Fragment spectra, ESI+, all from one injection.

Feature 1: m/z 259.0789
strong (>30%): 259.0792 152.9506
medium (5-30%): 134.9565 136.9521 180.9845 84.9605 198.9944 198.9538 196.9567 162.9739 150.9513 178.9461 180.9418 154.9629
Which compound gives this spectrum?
Likely inorganic or metal-containing ion. Retention 0.6 min.

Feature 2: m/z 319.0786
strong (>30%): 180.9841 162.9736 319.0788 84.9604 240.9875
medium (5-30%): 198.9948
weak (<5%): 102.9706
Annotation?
Ion formula C14H16NaO7+; adduct and structure open. This ion alone may not settle the call. Some main peaks are unassigned, so the spectrum may be mixed. Retention 1.3 min.

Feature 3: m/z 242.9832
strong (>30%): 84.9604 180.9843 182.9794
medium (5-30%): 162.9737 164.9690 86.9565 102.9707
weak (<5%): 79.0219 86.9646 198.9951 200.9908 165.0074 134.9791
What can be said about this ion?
Likely inorganic or metal-containing ion. Retention 1.5 min.

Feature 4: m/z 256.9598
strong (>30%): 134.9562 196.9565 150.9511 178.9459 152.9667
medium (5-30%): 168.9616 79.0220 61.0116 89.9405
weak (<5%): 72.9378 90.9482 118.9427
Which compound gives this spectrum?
Likely inorganic or metal-containing ion. Retention 1.5 min.

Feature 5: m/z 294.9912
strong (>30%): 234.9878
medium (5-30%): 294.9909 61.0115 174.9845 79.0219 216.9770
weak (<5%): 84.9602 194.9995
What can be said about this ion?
Likely inorganic or metal-containing ion. Retention 1.7 min.

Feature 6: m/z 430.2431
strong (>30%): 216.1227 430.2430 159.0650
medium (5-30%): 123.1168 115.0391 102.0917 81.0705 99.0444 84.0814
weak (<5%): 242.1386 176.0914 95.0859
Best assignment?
Likely COC(=O)CCC(=O)OCCN1C(C)(C)CC(OC(=O)CCC(=O)OC)CC1(C)C (C21H35NO8, [M+H]+). Retention 1.7 min.
Fragment ions: m/z 430.2430 precursor | m/z 242.1386 C12H20NO4+ (C9H16O4 lost) | m/z 216.1227 C10H18NO4+ | m/z 159.0650 C7H11O4+ (piece *CCOC(=O)CCC(=O)OC) | m/z 123.1168 C9H15+ | m/z 115.0391 C5H7O3+ (piece *C(=O)CCC(=O)OC) | m/z 102.0917 C5H12NO+ | m/z 99.0444 C5H7O2+ | m/z 84.0814 C5H10N+ tetrahydropyridinium (piperidine type) | m/z 81.0705 C6H9+
Structure candidates for C21H35NO8 [M+H]+, most likely first: COC(=O)CCC(=O)OCCN1C(C)(C)CC(OC(=O)CCC(=O)OC)CC1(C)C 78% | other 22%

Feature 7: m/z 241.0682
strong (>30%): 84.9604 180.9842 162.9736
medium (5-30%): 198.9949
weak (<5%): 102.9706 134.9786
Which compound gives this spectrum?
Likely inorganic or metal-containing ion. Retention 1.7 min.

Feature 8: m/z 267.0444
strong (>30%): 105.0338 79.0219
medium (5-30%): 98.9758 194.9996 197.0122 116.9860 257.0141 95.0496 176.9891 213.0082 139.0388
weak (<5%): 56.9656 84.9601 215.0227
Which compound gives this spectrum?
Low-mass fragments fit 95.0496 C6H7O+. Formula candidates: C11H11N2O4S+ (score 0.21, explains 61%). Retention 1.8 min.

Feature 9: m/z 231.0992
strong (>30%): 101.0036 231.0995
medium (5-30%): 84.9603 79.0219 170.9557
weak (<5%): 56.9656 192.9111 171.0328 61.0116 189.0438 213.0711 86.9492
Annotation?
Ion formula C12H16NaO3+; adduct and structure open. This ion alone may not settle the call. Some main peaks are unassigned, so the spectrum may be mixed. Retention 1.8 min.

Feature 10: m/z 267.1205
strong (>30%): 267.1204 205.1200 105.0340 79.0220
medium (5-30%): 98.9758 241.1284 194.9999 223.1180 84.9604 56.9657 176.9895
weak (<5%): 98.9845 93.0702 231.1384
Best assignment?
Ion C12H20NaO5+, likely [M+Na]+ of C12H20O5; structure open. This ion alone may not settle the call. Retention 2.0 min.
Fragment ions: m/z 267.1204 precursor | m/z 205.1200 C11H18NaO2+ (CH2O3 lost) | m/z 105.0340 C7H5O+ (C5H15NaO4 lost) | m/z 93.0702 C7H9+ (C5H11NaO5 lost)

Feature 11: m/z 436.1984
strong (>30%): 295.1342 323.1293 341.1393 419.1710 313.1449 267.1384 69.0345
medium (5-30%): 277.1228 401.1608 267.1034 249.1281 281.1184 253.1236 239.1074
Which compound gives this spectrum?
Ion C22H30NO8+, likely [M+NH4]+ of C22H26O8; structure open. Retention 2.1 min.
Fragment ions: m/z 419.1710 C22H27O8+ (NH3 lost) | m/z 401.1608 C22H25O7+ (H2O + NH3 lost) | m/z 341.1393 C20H21O5+ (C2H9NO3 lost) | m/z 323.1293 C20H19O4+ (C2H11NO4 lost) | m/z 313.1449 C19H21O4+ (C3H9NO4 lost) | m/z 295.1342 C19H19O3+ (C3H11NO5 lost) | m/z 277.1228 C19H17O2+ (C3H13NO6 lost) | m/z 267.1384 C18H19O2+ (C4H11NO6 lost) | m/z 253.1236 C17H17O2+ (C5H13NO6 lost) | m/z 239.1074 C16H15O2+ (C6H15NO6 lost) | m/z 69.0345 C4H5O+

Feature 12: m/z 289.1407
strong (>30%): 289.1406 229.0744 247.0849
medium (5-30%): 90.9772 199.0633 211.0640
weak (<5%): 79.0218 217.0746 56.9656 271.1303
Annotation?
Ion formula C15H22NaO4+; adduct and structure open. A better scan would help confirm this. Some main peaks are unassigned, so the spectrum may be mixed. Retention 2.1 min.

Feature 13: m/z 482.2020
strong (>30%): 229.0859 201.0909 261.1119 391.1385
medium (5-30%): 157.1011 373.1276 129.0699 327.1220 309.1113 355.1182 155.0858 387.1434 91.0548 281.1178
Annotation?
Precursor loses C3H9NO2 to 391.1385. Low-mass fragments fit 157.1011 C12H13+, 155.0858 C12H11+, 129.0699 C10H9+, 91.0548 C7H7+. Retention 2.2 min.

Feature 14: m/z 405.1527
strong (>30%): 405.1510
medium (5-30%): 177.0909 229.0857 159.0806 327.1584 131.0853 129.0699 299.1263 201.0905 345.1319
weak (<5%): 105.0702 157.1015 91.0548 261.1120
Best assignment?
Tentative composition C19H26NaO8+. Retention 2.2 min.
Fragment ions: m/z 405.1510 precursor | m/z 345.1319 C17H22NaO6+ (C2H4O2 lost) | m/z 327.1584 C18H24NaO4+ (CH2O4 lost) | m/z 299.1263 C16H20NaO4+ (C3H6O4 lost) | m/z 229.0857 C14H13O3+ (C5H13NaO5 lost) | m/z 201.0905 C11H14NaO2+ | m/z 177.0909 C11H13O2+ | m/z 159.0806 C11H11O+ | m/z 157.1015 C12H13+ | m/z 131.0853 C10H11+ | m/z 129.0699 C10H9+ | m/z 105.0702 C8H9+ | m/z 91.0548 C7H7+

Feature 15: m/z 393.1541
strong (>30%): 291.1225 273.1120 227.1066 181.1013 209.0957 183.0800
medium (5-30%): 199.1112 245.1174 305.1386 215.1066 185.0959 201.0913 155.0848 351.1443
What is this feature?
Ion C20H25O8+, likely [M+H]+ of C20H24O8; structure open. Retention 2.3 min.
Fragment ions: m/z 351.1443 C18H23O7+ (C2H2O lost) | m/z 305.1386 C17H21O5+ (C3H4O3 lost) | m/z 291.1225 C16H19O5+ (C4H6O3 lost) | m/z 273.1120 C16H17O4+ (C4H8O4 lost) | m/z 245.1174 C15H17O3+ (C5H8O5 lost) | m/z 227.1066 C15H15O2+ (C5H10O6 lost) | m/z 215.1066 C14H15O2+ (C6H10O6 lost) | m/z 201.0913 C13H13O2+ (C7H12O6 lost) | m/z 185.0959 C13H13O+ | m/z 181.1013 C14H13+

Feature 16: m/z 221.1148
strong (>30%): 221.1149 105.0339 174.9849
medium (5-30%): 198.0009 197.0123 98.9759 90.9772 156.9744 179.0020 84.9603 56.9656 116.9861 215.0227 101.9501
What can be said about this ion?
Ion formula C11H18NaO3+; adduct and structure open. This ion alone may not settle the call. Some main peaks are unassigned, so the spectrum may be mixed. Retention 2.4 min.

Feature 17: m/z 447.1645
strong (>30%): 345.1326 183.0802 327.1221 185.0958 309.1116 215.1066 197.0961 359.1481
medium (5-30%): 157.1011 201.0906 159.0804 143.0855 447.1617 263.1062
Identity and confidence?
Low-mass fragments fit 157.1011 C12H13+, 143.0855 C11H11+. Formula candidates: C22H24N4NaO5+ (score 0.10, explains 93%). Retention 2.5 min.

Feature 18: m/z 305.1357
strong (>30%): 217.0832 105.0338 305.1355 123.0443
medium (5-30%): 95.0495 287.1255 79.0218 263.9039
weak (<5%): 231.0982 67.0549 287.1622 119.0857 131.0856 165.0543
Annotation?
Tentative composition C15H22NaO5+. A better scan would help confirm this. Retention 2.5 min.
Fragment ions: m/z 305.1355 precursor | m/z 287.1255 C15H20NaO4+ (H2O lost) | m/z 217.0832 C11H14NaO3+ (C4H8O2 lost) | m/z 123.0443 C7H7O2+ (C8H15NaO3 lost) | m/z 105.0338 C7H5O+ | m/z 95.0495 C6H7O+

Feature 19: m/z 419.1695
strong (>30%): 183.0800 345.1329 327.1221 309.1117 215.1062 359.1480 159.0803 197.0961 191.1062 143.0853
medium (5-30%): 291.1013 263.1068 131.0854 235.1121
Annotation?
Tentative composition C22H27O8+. Retention 2.5 min.
Fragment ions: m/z 345.1329 C19H21O6+ (C3H6O2 lost) | m/z 309.1117 C19H17O4+ (C3H10O4 lost) | m/z 291.1013 C19H15O3+ (C3H12O5 lost) | m/z 235.1121 C17H15O+ (C5H12O7 lost) | m/z 197.0961 C14H13O+ | m/z 159.0803 C11H11O+ | m/z 143.0853 C11H11+ | m/z 131.0854 C10H11+

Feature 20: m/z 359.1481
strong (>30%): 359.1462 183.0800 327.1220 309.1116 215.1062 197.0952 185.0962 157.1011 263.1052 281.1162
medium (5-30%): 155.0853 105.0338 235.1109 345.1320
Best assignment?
Precursor loses CH4O to 327.1220, C6H10O5 to 197.0952. Low-mass fragments fit 157.1011 C12H13+, 155.0853 C12H11+. Retention 2.5 min.

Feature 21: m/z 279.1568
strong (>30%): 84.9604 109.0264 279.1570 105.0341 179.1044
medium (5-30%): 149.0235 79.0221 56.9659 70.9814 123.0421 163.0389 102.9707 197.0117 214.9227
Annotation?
Tentative composition C14H24NaO4+. Retention 2.6 min.

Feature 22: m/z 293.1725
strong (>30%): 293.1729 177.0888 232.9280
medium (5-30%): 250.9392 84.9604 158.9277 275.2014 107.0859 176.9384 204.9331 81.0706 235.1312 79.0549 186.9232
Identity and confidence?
Tentative composition C15H26NaO4+. Retention 2.7 min.

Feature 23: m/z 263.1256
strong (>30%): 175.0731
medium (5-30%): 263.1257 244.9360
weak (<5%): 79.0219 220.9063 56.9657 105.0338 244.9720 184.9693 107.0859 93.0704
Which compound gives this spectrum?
Tentative composition C13H20NaO4+. Retention 2.7 min.
Fragment ions: m/z 263.1257 precursor | m/z 175.0731 C9H12NaO2+ (C4H8O2 lost)

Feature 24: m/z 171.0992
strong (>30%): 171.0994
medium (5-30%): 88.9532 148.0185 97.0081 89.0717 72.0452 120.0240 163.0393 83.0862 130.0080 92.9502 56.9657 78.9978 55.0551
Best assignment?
Unassigned. Retention 2.7 min.

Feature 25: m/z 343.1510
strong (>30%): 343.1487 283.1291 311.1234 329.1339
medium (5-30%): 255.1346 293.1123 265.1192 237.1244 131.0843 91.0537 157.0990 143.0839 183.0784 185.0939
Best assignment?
Formula candidates: C15H23N2O7+ (score 0.59, explains 63%). If right, neutral C15H22N2O7, [M+H]+. Under C15H23N2O7+: peaks explained: 329.1339 C14H21N2O7+, 311.1234 C14H19N2O6+, 283.1291 C13H19N2O5+, 265.1192 C13H17N2O4+, 255.1346 C12H19N2O4+, 237.1244 C12H17N2O3+, 91.0537 C7H7+. Retention 2.8 min.

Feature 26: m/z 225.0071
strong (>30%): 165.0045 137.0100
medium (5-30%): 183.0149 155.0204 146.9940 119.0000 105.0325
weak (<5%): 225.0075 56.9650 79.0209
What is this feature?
Formula candidates: C7H5N4O3S+ (score 0.21, explains 70%). Retention 2.8 min.

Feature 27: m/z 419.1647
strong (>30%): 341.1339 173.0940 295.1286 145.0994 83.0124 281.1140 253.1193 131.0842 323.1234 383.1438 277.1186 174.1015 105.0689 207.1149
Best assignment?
Precursor loses 2 H2O to 383.1438. Low-mass fragments fit 83.0124 C4H3O2+. Retention 2.8 min.

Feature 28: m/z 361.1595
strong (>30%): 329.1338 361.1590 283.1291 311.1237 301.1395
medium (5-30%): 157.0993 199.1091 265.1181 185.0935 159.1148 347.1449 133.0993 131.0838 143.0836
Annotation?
Precursor loses CH4O to 329.1338, C2H4O2 to 301.1395. Retention 2.8 min.

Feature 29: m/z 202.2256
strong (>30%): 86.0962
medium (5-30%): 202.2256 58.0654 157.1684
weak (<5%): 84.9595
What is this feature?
Precursor loses C2H7N to 157.1684. Low-mass fragments fit 86.0962 C5H12N+. Possible markers: 86.0962 (leucine or isoleucine immonium). Retention 2.8 min.

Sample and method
Organism: Croton meridionalis
Instrument: Q Exactive
Preparation in this study: Leaves extracted with 100% ethyl acetate, C18 solid phase extraction, reverse phase C18 LC-MS on Q Exactive, positive electrospray ionization.
This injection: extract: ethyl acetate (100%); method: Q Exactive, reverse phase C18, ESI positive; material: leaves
Project: sdiv ecometabolomics toydataset
